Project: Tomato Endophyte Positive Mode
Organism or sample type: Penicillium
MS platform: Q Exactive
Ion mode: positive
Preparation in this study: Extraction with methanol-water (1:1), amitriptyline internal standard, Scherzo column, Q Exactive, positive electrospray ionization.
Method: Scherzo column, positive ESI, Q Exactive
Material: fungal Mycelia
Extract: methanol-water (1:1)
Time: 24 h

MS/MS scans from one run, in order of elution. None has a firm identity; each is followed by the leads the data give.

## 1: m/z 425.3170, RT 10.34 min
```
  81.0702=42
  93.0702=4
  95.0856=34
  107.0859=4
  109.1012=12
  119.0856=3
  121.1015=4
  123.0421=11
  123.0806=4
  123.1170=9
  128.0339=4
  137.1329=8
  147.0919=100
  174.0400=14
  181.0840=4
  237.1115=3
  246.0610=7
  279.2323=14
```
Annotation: Ion formula probably C27H41N2O2+.
Peaks:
81.0702 C6H9+
95.0856 C7H11+
107.0859 C8H11+
109.1012 C8H13+
123.1170 C9H15+
137.1329 C10H17+
147.0919 C9H11N2+
279.2323 C18H31O2+

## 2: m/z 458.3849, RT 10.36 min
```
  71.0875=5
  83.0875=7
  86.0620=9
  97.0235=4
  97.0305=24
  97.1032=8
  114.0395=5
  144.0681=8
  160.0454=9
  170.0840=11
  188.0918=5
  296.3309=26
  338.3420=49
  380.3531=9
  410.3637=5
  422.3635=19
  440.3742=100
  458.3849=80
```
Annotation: Ion formula probably C26H52NO5+. This ion alone may not settle the call.
Peaks:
188.0918 C8H14NO4+
296.3309 C20H42N+
338.3420 C22H44NO+
380.3531 C24H46NO2+ (C2H6O3 lost)
410.3637 C25H48NO3+ (CH4O2 lost)
422.3635 C26H48NO3+ (2 H2O lost)
440.3742 C26H50NO4+ (H2O lost)
458.3849 C26H52NO5+ precursor

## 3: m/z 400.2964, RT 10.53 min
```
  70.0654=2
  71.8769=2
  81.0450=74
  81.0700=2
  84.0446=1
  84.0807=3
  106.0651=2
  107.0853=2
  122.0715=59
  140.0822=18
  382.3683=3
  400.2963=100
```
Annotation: Ion formula probably C24H38N3O2+.
Ranked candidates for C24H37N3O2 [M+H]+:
CN1CC2C3CCC4CC(C)(O)CCC4C3CCC2(C)C1C(=O)Cn1cccn1 0.39
none of these 0.61
Peaks:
81.0450 C4H5N2+
84.0807 C5H10N+
122.0715 C6H8N3+
140.0822 C6H10N3O+
400.2963 C24H38N3O2+ precursor

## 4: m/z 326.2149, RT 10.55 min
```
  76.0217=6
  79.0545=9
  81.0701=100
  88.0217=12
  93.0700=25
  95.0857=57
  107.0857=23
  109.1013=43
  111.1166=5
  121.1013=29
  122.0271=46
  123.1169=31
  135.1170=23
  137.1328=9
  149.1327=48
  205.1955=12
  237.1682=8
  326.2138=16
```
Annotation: [M+H]+ of C18H31NO2S; best candidate, uncertain: S-farnesylcysteine, CC(C)=CCCC(C)=CCCC(C)=CCSCC(N)C(=O)O.
Ranked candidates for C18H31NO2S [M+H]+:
S-farnesylcysteine, CC(C)=CCCC(C)=CCCC(C)=CCSCC(N)C(=O)O 0.70
CC(C)=CCCC(C)=CCCC(C)=CCNC(CS)C(=O)O 0.08
none of these 0.22
Peaks:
76.0217 C2H6NS+
79.0545 C6H7+
81.0701 C6H9+
88.0217 C3H6NS+
93.0700 C7H9+
95.0857 C7H11+
107.0857 C8H11+
109.1013 C8H13+
111.1166 C8H15+
121.1013 C9H13+
122.0271 C3H8NO2S+
123.1169 C9H15+
135.1170 C10H15+
137.1328 C10H17+
149.1327 C11H17+
205.1955 C15H25+
237.1682 C15H25S+ (C3H7NO2 lost)
326.2138 C18H32NO2S+ precursor

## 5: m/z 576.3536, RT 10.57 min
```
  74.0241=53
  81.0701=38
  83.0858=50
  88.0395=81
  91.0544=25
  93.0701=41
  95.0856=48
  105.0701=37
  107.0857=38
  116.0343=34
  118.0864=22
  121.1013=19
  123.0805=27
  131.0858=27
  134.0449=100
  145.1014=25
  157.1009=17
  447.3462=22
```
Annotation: Ion C32H50NO8+, likely [M+H]+ of C32H49NO8; structure open.
Peaks:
74.0241 C2H4NO2+
81.0701 C6H9+
83.0858 C6H11+
88.0395 C3H6NO2+
91.0544 C7H7+
93.0701 C7H9+
95.0856 C7H11+
105.0701 C8H9+
107.0857 C8H11+
116.0343 C4H6NO3+
118.0864 C5H12NO2+
121.1013 C9H13+
123.0805 C8H11O+
131.0858 C10H11+
134.0449 C4H8NO4+
145.1014 C11H13+
157.1009 C12H13+
447.3462 C28H47O4+

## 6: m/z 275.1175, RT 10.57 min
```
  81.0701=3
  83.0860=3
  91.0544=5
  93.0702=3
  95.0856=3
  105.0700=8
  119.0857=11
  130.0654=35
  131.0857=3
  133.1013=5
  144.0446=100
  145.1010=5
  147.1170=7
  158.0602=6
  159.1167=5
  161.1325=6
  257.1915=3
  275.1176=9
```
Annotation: Ion formula probably C18H15N2O+.
Peaks:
91.0544 C7H7+
105.0700 C8H9+
130.0654 C9H8N+
144.0446 C9H6NO+
158.0602 C10H8NO+
275.1176 C18H15N2O+ precursor

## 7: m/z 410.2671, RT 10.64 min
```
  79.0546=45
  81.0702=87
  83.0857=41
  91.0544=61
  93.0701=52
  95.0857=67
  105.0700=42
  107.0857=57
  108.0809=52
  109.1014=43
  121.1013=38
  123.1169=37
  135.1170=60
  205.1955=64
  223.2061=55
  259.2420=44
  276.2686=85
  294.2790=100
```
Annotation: Low-mass fragments fit 135.1170 C10H15+, 123.1169 C9H15+, 121.1013 C9H13+, 109.1014 C8H13+, 108.0809 C7H10N+, 107.0857 C8H11+, 105.0700 C8H9+, 95.0857 C7H11+, 93.0701 C7H9+, 91.0544 C7H7+, 83.0857 C6H11+, 81.0702 C6H9+, 79.0546 C6H7+. Candidate ion formulas, none certain: C21H36N3O5+ (score 0.09, explains 100%).

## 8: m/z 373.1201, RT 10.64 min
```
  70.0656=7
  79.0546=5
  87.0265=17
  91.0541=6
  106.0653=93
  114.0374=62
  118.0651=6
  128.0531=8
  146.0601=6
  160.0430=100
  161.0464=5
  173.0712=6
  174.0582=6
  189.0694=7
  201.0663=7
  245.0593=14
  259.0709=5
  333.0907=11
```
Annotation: Low-mass fragments fit 118.0651 C8H8N+, 106.0653 C7H8N+, 91.0541 C7H7+, 79.0546 C6H7+, 70.0656 C4H8N+. Candidate ion formulas, none certain: C17H22N2NaO4S+ (score 0.10, explains 94%).
